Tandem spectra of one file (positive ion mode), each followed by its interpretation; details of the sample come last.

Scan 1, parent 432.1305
106.0284 18 C6H4NO+
119.0500 20 C8H7O+
121.0656 4 C8H9O+
123.0446 9 C7H7O2+
124.0407 42 C6H6NO2+
125.0433 5
147.0458 100 C9H7O2+
148.0508 6
151.0407 4 C8H7O3+
216.1258 13
250.0700 7 C12H12NO5+
268.0841 37 C12H14NO6+
269.0893 8
273.0746 4 C15H13O5+
397.3098 5
Result: Likely formula C21H21NO9 ([M+H]+, ion C21H22NO9+). tR 2.3 min.
Ranked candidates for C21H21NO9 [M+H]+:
  O=C(C=Cc1ccc(O)cc1)OC1OC(COC(=O)c2cccnc2)C(O)C(O)C1O (in silico) (0.15)
  O=C(C=Cc1ccc(O)cc1)OCC1OC(OC(=O)c2cccnc2)C(O)C(O)C1O (in silico) (0.04)
  not listed (0.81)

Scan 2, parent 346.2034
91.0541 4 C7H7+
94.0682 7
95.0437 5
105.0357 6 C7H5O+
109.0987 12
122.0952 35 C8H12N+
123.0975 6
137.0638 6
147.0715 6
224.1642 29 C13H22NO2+
244.1300 4
263.1759 3
275.2029 9 C18H27O2+ loss of C2HNO2
277.2099 4
346.2010 100 precursor
Result: The ion is C20H28NO4+. Class: Benzene and substituted derivatives. A better scan would help confirm this. tR 3.3 min.

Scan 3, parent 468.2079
84.0801 2 C5H10N+
109.0322 1
137.0603 1 C8H9O2+
144.1007 7 C7H14NO2+
270.1306 3
277.0887 1
279.0396 1
288.1439 5 C13H22NO6+
289.1500 2
306.1541 6 C13H24NO7+
414.1629 2 C15H28NO12+ loss of C4H6
432.1876 3 C19H30NO10+ loss of 2 H2O
433.1813 2
450.1949 31 C19H32NO11+ loss of H2O
451.1986 6
468.2059 100 precursor
Result: Ion formula probably C19H34NO12+. tR 2.9 min.

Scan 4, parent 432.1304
91.0551 13 C7H7+
92.0540 4
99.0437 4 C5H7O2+
106.0307 32 C6H4NO+
115.0368 5
119.0469 26
121.0674 4
123.0495 6
123.1184 7 C9H15+
124.0412 33 C6H6NO2+
125.0502 6
145.0246 6
147.0449 100 C9H7O2+
148.0494 12
149.0573 10
159.0647 9 C7H11O4+
173.0722 4
177.0596 7
177.8814 5
185.0167 5
216.1218 35
239.0740 7
250.0700 21 C12H12NO5+
268.0810 66 C12H14NO6+
269.0909 14
271.0677 7
273.0772 5 C15H13O5+
283.0605 7 C16H11O5+
313.0778 7
315.0762 6
359.1544 5
415.1205 5
429.2011 8
430.2357 13
Result: Likely formula C21H21NO9 ([M+H]+, ion C21H22NO9+). A better scan would help confirm this. tR 2.3 min.
Ranked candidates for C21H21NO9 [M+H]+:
  O=C(C=Cc1ccc(O)cc1)OC1OC(COC(=O)c2cccnc2)C(O)C(O)C1O (in silico) (0.12)
  O=C(C=Cc1ccc(O)cc1)OCC1OC(OC(=O)c2cccnc2)C(O)C(O)C1O (in silico) (0.03)
  not listed (0.85)

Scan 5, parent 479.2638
91.0536 44 C7H7+
93.0687 100 C7H9+
95.0523 20
105.0691 53 C8H9+
106.0246 19
107.0840 23 C8H11+
110.0965 49
119.0824 23
131.0884 39
133.0998 55 C10H13+
143.0858 30 C11H11+
145.1010 45 C11H13+
147.0438 24 C9H7O2+
151.0329 19
159.1134 38
169.0989 19
171.1154 22 C13H15+
187.1363 22
189.1636 28 C14H21+
201.0553 26 C12H9O3+
201.1641 27 C15H21+
223.1436 30
225.1708 17
239.1545 17
253.1966 47 C19H25+
271.2070 30 C19H27O+
281.1909 51 C20H25O+
282.1908 16
299.1985 54 C20H27O2+
300.2099 17
305.0831 43
309.1200 20
337.1059 64
442.2398 17
461.2394 21
477.2225 54
Result: Ion formula probably C26H39O8+. tR 2.7 min.

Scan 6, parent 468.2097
84.0805 2 C5H10N+
121.0966 1
127.0409 1 C6H7O3+
144.1017 10 C7H14NO2+
145.0302 3 C9H5O2+
177.0559 2 C10H9O3+
252.1190 1
270.1385 5
271.1346 1 C17H19O3+
286.1197 1
288.1439 9 C13H22NO6+
289.1411 2 C17H21O4+
306.1545 7 C13H24NO7+
432.1865 7 C19H30NO10+ loss of 2 H2O
450.1982 28 C19H32NO11+ loss of H2O
451.2007 7
452.1944 1
468.2070 100 precursor
Result: Ion formula probably C19H34NO12+. tR 3.5 min.

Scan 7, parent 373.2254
93.0690 30 C7H9+
95.0473 18
95.0908 11
97.0306 18
99.0810 45 C6H11O+
106.0790 5
107.0883 19
109.1012 55 C8H13+
110.1061 16
111.0828 14
115.0843 6
119.0865 18 C9H11+
124.0396 7
125.0965 10 C8H13O+
127.0394 16 C6H7O3+
133.0997 13 C10H13+
135.1165 27 C10H15+
137.0963 65 C9H13O+
138.0484 8
145.0455 5
147.1253 8
149.1080 10
151.1088 6
155.1072 9 C9H15O2+
157.0967 5
158.0897 5
165.1635 9 C12H21+
193.1612 34 C13H21O+
211.1679 16 C13H23O2+
235.1703 13 C15H23O2+
236.1736 5
275.1106 5 C12H19O7+ loss of C7H14
279.0397 5
293.0693 6
339.3035 6
371.1658 100
Result: Ion formula probably C19H33O7+. tR 2.0 min.
Ranked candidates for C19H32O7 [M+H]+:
  CC1=CC(=O)CC(C)(C)C1CCC(C)OC1OC(CO)C(O)C(O)C1O (0.15)
  CC(=O)C=CC1C(C)CC(OC2OC(CO)C(O)C(O)C2O)CC1(C)C (0.03)
  not listed (0.82)

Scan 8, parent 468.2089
84.0800 3 C5H10N+
97.0298 2 C5H5O2+
107.0825 2
124.0807 2
144.1037 14 C7H14NO2+
177.0589 1
233.1531 1 C15H21O2+
270.1394 4
271.1380 1 C10H23O8+
288.1455 5 C13H22NO6+
289.1490 2
306.1523 8 C13H24NO7+
414.1759 2 C19H28NO9+ loss of 3 H2O
432.1818 4
433.2047 1
450.1985 25 C19H32NO11+ loss of H2O
451.2072 7
452.2107 1
468.2058 100 precursor
Result: Ion formula probably C19H34NO12+. tR 3.5 min.

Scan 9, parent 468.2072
84.0791 4
95.0850 4 C7H11+
109.0289 2 C6H5O2+
116.0686 4
123.1146 3
137.0623 2
144.1053 13
159.0271 3
177.0549 5 C10H9O3+
187.1567 2
199.1413 3
226.1644 2
252.1241 3 C13H18NO4+
253.2001 3
257.0952 2
270.1375 8 C13H20NO5+
271.1784 3
288.1404 8
289.1485 3
306.1582 10 C13H24NO7+
329.0971 2
333.1965 3
432.1758 9
450.1956 36 C19H32NO11+ loss of H2O
451.1979 12
452.1964 4
468.2067 100 precursor
Result: Ion formula probably C19H34NO12+. tR 3.1 min.

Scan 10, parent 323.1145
117.0330 24 C8H5O+
127.0404 6 C6H7O3+
145.0300 100 C9H5O2+
146.0281 5
149.0582 13
159.1212 4
177.0580 48
178.0584 11
Result: Tentatively COc1cc(C=CC(=O)OC2C(C)OC(O)C(O)C2O)ccc1O or a related isomer (C16H20O8, [M+H-H2O]+). tR 3.4 min.
Ranked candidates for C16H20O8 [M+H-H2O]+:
  COc1cc(C=CC(=O)OC2C(C)OC(O)C(O)C2O)ccc1O (0.40)
  COc1cc(C=CC(=O)OC2C(O)C(C)OC(O)C2O)ccc1O (0.06)
  COc1cc(C=CC(=O)OC2C(O)OC(C)C(O)C2O)ccc1O (0.06)
  not listed (0.48)

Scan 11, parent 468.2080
84.0807 2 C5H10N+
144.1026 7 C7H14NO2+
246.1342 1 C11H20NO5+
270.1389 2
288.1441 5 C13H22NO6+
306.1550 4 C13H24NO7+
307.1583 1
432.1847 4 C19H30NO10+ loss of 2 H2O
450.1974 23 C19H32NO11+ loss of H2O
451.2011 5
468.2072 100 precursor
Result: Ion formula probably C19H34NO12+. tR 3.1 min.

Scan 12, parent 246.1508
91.0536 12 C7H7+
93.0694 35 C7H9+
124.1125 100 C8H14N+
125.1153 9
246.1512 85 precursor
Result: [M+H]+ of C15H19NO2; best candidate, uncertain: 3beta-Benzoyloxytropane, CN1C2CCC1CC(OC(=O)c1ccccc1)C2. tR 2.2 min.
Ranked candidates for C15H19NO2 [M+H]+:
  3beta-Benzoyloxytropane, CN1C2CCC1CC(OC(=O)c1ccccc1)C2 (0.65)
  not listed (0.35)

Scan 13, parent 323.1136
89.0382 9 C7H5+
117.0341 46 C8H5O+
134.0341 5
145.0297 100 C9H5O2+
146.0380 5
149.0595 25 C9H9O2+
150.0585 6
177.0565 35 C10H9O3+
Result: Tentatively COc1cc(C=CC(=O)OC2C(C)OC(O)C(O)C2O)ccc1O or a related isomer (C16H20O8, [M+H-H2O]+). tR 3.7 min.
Ranked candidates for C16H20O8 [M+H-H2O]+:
  COc1cc(C=CC(=O)OC2C(C)OC(O)C(O)C2O)ccc1O (0.40)
  COc1cc(C=CC(=O)OC2C(O)C(C)OC(O)C2O)ccc1O (0.06)
  COc1cc(C=CC(=O)OC2C(O)OC(C)C(O)C2O)ccc1O (0.06)
  not listed (0.48)

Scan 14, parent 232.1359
91.0522 27
92.0590 5
93.0684 43 C7H9+
94.0716 7
105.0321 29 C7H5O+ benzoyl
110.0967 26 C7H12N+
111.0987 6
232.1328 100 precursor
Result: [M+H]+ of C14H17NO2, probably [(1R,5S)-8-azabicyclo[3.2.1]octan-3-yl] benzoate, O=C(OC1CC2CCC(C1)N2)c1ccccc1. Class: Benzene and substituted derivatives. tR 2.1 min.
Ranked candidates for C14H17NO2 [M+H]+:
  [(1R,5S)-8-azabicyclo[3.2.1]octan-3-yl] benzoate, O=C(OC1CC2CCC(C1)N2)c1ccccc1 (0.70)
  not listed (0.30)

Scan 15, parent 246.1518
91.0528 11 C7H7+
93.0675 23
120.0792 10
124.1129 87 C8H14N+
125.1188 8
144.0874 4
145.0992 5
154.0731 9
246.1504 100 precursor
Result: [M+H]+ of C15H19NO2; best candidate, uncertain: 3beta-Benzoyloxytropane, CN1C2CCC1CC(OC(=O)c1ccccc1)C2. tR 2.0 min.
Ranked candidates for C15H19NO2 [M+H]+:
  3beta-Benzoyloxytropane, CN1C2CCC1CC(OC(=O)c1ccccc1)C2 (0.63)
  not listed (0.37)

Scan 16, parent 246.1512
91.0536 6 C7H7+
93.0688 17 C7H9+
95.0822 4
105.0342 3 C7H5O+
124.1126 69 C8H14N+
125.1187 4
154.0723 3
246.1507 100 precursor
Result: [M+H]+ of C15H19NO2; best candidate, uncertain: 3beta-Benzoyloxytropane, CN1C2CCC1CC(OC(=O)c1ccccc1)C2. tR 2.2 min.
Ranked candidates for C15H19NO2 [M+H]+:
  3beta-Benzoyloxytropane, CN1C2CCC1CC(OC(=O)c1ccccc1)C2 (0.65)
  not listed (0.35)

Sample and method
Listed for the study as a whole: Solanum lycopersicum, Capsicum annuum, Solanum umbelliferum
Mass spectrometer: micrOTOF-Q II
This injection: extract: ethyl acetate:methanol:water 2:2:1; material: fruit
Project: 3D Nightshades MTQ
